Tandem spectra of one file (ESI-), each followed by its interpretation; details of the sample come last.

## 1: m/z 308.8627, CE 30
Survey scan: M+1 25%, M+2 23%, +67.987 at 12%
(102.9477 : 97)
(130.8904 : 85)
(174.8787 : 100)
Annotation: Reads as inorganic or metal-containing ion. RT 12.1 min.

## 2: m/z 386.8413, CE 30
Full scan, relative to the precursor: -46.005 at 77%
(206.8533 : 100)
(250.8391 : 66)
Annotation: Reads as inorganic or metal-containing ion. A better scan would help confirm this. RT 12.1 min.

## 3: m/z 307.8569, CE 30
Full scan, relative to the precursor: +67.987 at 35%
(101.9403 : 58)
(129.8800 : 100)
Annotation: Reads as inorganic or metal-containing ion. A better scan would help confirm this. RT 12.2 min.

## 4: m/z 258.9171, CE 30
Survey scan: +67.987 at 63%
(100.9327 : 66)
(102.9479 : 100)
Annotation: Reads as inorganic or metal-containing ion. A better scan would help confirm this. RT 12.2 min.

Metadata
Source: Ipomoea batatas
Instrument: Shimadzu LCMS-9030
Study design: Leaf metabolite profiles of four sweet potato cultivars grown in a randomized block trial in South Africa were compared by untargeted LC-MS. The aim was to find biochemical differences between cultivars.
Run details: strain: Jane; extract: 80% methanol; method: reversed-phase C18, negative mode, Shimadzu LCMS-9030 qTOF; material: leaves; sample source: leaves Biological Replication
Title: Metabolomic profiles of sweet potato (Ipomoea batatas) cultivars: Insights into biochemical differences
